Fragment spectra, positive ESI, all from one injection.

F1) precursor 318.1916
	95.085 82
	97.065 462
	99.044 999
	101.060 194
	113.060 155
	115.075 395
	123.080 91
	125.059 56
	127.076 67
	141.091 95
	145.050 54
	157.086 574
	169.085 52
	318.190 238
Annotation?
Ion C15H28NO6+, likely [M+NH4]+ of C15H24O6; structure open. (p = 0.87). tR 372 s.
Assigned peaks: 95.085 = C7H11+; 97.065 = C6H9O+; 99.044 = C5H7O2+; 101.060 = C5H9O2+; 113.060 = C6H9O2+; 115.075 = C6H11O2+; 123.080 = C8H11O+; 125.059 = C7H9O2+; 127.076 = C7H11O2+; 141.091 = C8H13O2+; 145.050 = C6H9O4+; 157.086 = C8H13O3+; 169.085 = C9H13O3+; 318.190 = precursor
Structure candidates for C15H24O6 [M+NH4]+, most likely first: CC=COC1C(C2COC(C)(C)O2)OC2OC(C)(C)OC21 0.11; none of these 0.89

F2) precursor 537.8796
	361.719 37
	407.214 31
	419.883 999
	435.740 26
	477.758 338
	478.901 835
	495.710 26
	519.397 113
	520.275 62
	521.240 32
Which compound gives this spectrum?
Reads as inorganic or metal-containing ion. This scan alone may not settle the call. (p = 0.78). tR 382 s.

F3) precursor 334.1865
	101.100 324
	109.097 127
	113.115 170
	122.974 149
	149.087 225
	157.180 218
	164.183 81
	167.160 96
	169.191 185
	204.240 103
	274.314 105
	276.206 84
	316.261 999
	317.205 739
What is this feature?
Ion formula probably C15H28NO7+. This scan alone may not settle the call. tR 375 s.

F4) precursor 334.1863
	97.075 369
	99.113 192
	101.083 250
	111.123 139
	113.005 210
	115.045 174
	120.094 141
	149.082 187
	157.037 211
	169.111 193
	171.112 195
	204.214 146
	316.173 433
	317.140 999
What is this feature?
The ion is C15H28NO7+. This scan alone may not settle the call. tR 365 s.

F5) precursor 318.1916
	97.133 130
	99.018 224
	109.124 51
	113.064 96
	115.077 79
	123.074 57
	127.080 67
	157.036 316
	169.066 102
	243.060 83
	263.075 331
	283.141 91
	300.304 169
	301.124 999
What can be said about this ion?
The ion is C15H28NO6+. This scan alone may not settle the call. Some main peaks are unassigned, so the spectrum may be mixed. tR 372 s.

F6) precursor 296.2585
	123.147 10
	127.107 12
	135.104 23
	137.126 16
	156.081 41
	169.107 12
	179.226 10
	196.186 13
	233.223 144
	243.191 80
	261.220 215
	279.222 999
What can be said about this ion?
The ion is C18H34NO2+. This scan alone may not settle the call. tR 378 s.

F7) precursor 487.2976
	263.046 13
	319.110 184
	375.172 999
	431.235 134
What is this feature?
Tentatively CC(C)(C)c1cc2c(c(C(C)(C)C)c1)OP(=O)(O)Oc1c(cc(C(C)(C)C)cc1C(C)(C)C)C2 (C29H43O4P, [M+H]+). (p = 0.54). tR 366 s.
Assigned peaks: 319.110 = C17H20O4P+; 375.172 = C21H28O4P+; 431.235 = C25H36O4P+
Structure candidates for C29H43O4P [M+H]+, most likely first: CC(C)(C)c1cc2c(c(C(C)(C)C)c1)OP(=O)(O)Oc1c(cc(C(C)(C)C)cc1C(C)(C)C)C2 0.54; CC(C)(C)c1ccc2c(C(C)(C)C)c1Cc1c(C(C)(C)C)ccc(c1C(C)(C)C)OP(=O)(O)O2 0.04; COP1(=O)Oc2c(cc(C(C)(C)C)cc2C(C)(C)C)-c2cc(C(C)(C)C)cc(C(C)(C)C)c2O1 0.04; CC(C)(C)c1cc2c(c(C(C)(C)C)c1)Cc1c(cc(C(C)(C)C)cc1C(C)(C)C)OP(=O)(O)O2 0.04; none of these 0.34

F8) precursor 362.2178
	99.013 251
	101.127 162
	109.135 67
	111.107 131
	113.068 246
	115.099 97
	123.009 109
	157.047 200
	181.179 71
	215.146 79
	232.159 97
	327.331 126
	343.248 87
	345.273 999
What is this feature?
The ion is C17H32NO7+. This scan alone may not settle the call. tR 376 s.

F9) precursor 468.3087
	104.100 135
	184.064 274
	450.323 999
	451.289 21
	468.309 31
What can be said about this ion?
The ion is C22H47NO7P+. This scan alone may not settle the call. Some main peaks are unassigned, so the spectrum may be mixed. tR 374 s.

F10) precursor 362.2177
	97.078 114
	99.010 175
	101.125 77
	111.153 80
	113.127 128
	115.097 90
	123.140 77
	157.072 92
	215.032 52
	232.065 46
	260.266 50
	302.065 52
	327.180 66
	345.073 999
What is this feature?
The ion is C17H32NO7+. This scan alone may not settle the call. Some main peaks are unassigned, so the spectrum may be mixed. tR 365 s.

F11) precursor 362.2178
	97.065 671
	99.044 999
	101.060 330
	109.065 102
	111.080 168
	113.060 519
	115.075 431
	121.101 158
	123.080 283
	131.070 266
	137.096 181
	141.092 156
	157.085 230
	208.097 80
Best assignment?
Ion C17H32NO7+, likely [M+NH4]+ of C17H28O7; structure open. (p = 0.79). tR 376 s.
Assigned peaks: 97.065 = C6H9O+; 99.044 = C5H7O2+; 101.060 = C5H9O2+; 109.065 = C7H9O+; 111.080 = C7H11O+; 113.060 = C6H9O2+; 115.075 = C6H11O2+; 121.101 = C9H13+; 123.080 = C8H11O+; 131.070 = C6H11O3+; 137.096 = C9H13O+; 141.092 = C8H13O2+; 157.085 = C8H13O3+

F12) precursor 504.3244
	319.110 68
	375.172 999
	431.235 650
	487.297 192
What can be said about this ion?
Ion formula probably C29H47NO4P+. (p = 0.59). tR 364 s.
Assigned peaks: 319.110 = C17H20O4P+; 375.172 = C21H28O4P+; 431.235 = C25H36O4P+; 487.297 = C29H44O4P+
Structure candidates for C29H43O4P [M+NH4]+, most likely first: CC(C)(C)c1cc2c(c(C(C)(C)C)c1)OP(=O)(O)Oc1c(cc(C(C)(C)C)cc1C(C)(C)C)C2 0.47; none of these 0.53

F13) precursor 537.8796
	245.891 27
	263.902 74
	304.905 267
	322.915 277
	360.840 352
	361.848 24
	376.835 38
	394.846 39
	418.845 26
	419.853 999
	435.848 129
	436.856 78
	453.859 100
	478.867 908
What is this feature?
Reads as inorganic or metal-containing ion. (p = 0.80). tR 381 s.

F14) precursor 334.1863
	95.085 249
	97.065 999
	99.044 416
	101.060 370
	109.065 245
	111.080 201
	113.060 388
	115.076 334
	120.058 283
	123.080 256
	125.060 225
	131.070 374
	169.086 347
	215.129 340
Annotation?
Ion C15H28NO7+, likely [M+NH4]+ of C15H24O7; structure open. This scan alone may not settle the call. (p = 0.75). tR 365 s.
Assigned peaks: 95.085 = C7H11+; 97.065 = C6H9O+; 99.044 = C5H7O2+; 101.060 = C5H9O2+; 109.065 = C7H9O+; 111.080 = C7H11O+; 113.060 = C6H9O2+; 115.076 = C6H11O2+; 120.058 = C8H8O+•; 123.080 = C8H11O+; 125.060 = C7H9O2+; 131.070 = C6H11O3+; 169.086 = C9H13O3+; 215.129 = C11H19O4+

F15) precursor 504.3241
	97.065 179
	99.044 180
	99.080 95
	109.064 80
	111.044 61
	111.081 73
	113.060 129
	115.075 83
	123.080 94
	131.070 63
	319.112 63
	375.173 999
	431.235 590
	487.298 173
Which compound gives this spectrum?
Ion formula probably C29H47NO4P+. (p = 0.59). tR 375 s.
Assigned peaks: 97.065 = C6H9O+; 99.080 = C6H11O+; 109.064 = C7H9O+; 111.081 = C7H11O+; 123.080 = C8H11O+; 375.173 = C21H28O4P+; 431.235 = C25H36O4P+; 487.298 = C29H44O4P+
Structure candidates for C29H43O4P [M+NH4]+, most likely first: CC(C)(C)c1cc2c(c(C(C)(C)C)c1)OP(=O)(O)Oc1c(cc(C(C)(C)C)cc1C(C)(C)C)C2 0.47; none of these 0.53

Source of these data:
Sample origin: Homo sapiens
Acquired on: LTQ Velos ETD
Sample: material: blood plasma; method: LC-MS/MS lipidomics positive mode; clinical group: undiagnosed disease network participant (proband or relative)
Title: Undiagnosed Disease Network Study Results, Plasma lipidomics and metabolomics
